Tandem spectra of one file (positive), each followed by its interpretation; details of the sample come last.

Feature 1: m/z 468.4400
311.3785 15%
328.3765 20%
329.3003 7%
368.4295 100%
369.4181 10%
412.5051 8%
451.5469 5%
Ion formula C29H58NO3+; adduct and structure open. A better scan would help confirm this. Some main peaks are unassigned, so the spectrum may be mixed. Eluted at 50.8 min.

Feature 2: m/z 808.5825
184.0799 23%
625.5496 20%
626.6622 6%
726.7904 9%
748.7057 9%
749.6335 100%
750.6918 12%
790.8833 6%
Best ion formula, uncertain: C46H83NO8P+. Some main peaks are unassigned, so the spectrum may be mixed. Eluted at 51.4 min.

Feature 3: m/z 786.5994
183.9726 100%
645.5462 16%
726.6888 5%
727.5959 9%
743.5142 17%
Best ion formula, uncertain: C44H85NO8P+. Some main peaks are unassigned, so the spectrum may be mixed. Eluted at 51.5 min.

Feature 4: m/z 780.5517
183.9496 15%
597.5625 27% [C41H73O2+]
721.5399 100% [C42H76NO6P+•]
722.5840 10%
A weak lead: PC 36:5, C44H79NO8P, [M]+. Eluted at 51.8 min.

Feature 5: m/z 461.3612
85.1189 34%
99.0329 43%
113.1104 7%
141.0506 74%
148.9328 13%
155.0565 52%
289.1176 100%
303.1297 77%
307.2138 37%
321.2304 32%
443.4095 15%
Best ion formula, uncertain: C29H49O4+. A better scan would help confirm this. Some main peaks are unassigned, so the spectrum may be mixed. Eluted at 52.0 min.

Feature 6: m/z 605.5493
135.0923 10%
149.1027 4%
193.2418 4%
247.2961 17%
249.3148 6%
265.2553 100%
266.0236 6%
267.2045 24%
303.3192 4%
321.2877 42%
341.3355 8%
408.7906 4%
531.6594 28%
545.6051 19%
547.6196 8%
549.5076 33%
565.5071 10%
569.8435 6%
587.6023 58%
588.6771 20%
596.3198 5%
Best ion formula, uncertain: C39H73O4+. Some main peaks are unassigned, so the spectrum may be mixed. Eluted at 52.7 min.

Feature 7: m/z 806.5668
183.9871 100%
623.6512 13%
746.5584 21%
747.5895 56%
Best ion formula, uncertain: C46H81NO8P+. Eluted at 53.1 min.

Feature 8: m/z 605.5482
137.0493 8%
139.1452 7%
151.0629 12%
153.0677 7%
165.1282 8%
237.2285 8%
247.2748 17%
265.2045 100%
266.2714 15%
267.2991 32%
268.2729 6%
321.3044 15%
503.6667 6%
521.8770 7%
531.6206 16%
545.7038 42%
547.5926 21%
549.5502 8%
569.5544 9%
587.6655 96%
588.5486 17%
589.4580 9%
Ion formula C39H73O4+; adduct and structure open. A better scan would help confirm this. Some main peaks are unassigned, so the spectrum may be mixed. Eluted at 54.5 min.

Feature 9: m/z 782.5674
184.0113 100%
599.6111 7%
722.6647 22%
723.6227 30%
Best ion formula, uncertain: C44H81NO8P+. A better scan would help confirm this. Eluted at 54.5 min.

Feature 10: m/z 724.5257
361.2760 29% [C26H35N+•]
364.2715 100%
706.5864 13%
Best ion formula, uncertain: C41H75NO7P+. Class: Glycerophospholipids. Eluted at 55.1 min.

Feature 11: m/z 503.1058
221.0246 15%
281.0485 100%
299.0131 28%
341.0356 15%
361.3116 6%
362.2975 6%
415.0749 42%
Likely siloxane background ion. A better scan would help confirm this. Eluted at 55.4 min.

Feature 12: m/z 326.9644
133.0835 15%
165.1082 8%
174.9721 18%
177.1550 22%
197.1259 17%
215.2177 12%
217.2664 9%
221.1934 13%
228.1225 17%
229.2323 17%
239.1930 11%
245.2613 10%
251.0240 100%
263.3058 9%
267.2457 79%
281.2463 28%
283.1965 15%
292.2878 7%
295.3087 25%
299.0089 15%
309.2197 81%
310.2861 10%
Likely inorganic or metal-containing ion. A better scan would help confirm this. Eluted at 55.4 min.

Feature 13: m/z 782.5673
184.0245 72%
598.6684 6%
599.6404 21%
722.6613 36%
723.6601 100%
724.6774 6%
Best ion formula, uncertain: C44H81NO8P+. Some main peaks are unassigned, so the spectrum may be mixed. Eluted at 55.6 min.

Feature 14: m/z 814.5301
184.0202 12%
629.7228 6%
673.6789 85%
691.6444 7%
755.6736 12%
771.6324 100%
Best ion formula, uncertain: C45H78NNaO8P+. A better scan would help confirm this. Some main peaks are unassigned, so the spectrum may be mixed. Eluted at 56.4 min.

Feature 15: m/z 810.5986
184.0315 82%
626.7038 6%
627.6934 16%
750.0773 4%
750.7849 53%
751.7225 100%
Ion formula C46H85NO8P+; adduct and structure open. Some main peaks are unassigned, so the spectrum may be mixed. Eluted at 56.8 min.

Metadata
Sample origin: Papio anubis
Instrument: LTQ Orbitrap Velos (Thermo Scientific)
Material: fetal cardiac tissue
Data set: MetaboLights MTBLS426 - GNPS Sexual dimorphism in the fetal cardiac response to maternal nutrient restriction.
Keywords: Papio anubis
